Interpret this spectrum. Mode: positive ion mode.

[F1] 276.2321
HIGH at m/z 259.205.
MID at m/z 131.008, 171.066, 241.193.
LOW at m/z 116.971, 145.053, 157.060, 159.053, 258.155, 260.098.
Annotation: The ion is C18H30NO+. A better scan would help confirm this. Elutes at 16.5 min.
Peak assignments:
259.205: C18H27O+ (loss of NH3)

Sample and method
Source: Homo sapiens
Mass spectrometer: LTQ Orbitrap Velos
Study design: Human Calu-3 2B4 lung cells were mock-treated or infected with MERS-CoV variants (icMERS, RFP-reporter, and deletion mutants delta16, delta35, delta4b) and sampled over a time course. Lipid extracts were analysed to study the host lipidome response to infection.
This injection: treatment: MERS-CoV delta4b mutant infection; time: 18 hours; method: lipidomics, positive mode; material: Calu-3 2B4 cells
Data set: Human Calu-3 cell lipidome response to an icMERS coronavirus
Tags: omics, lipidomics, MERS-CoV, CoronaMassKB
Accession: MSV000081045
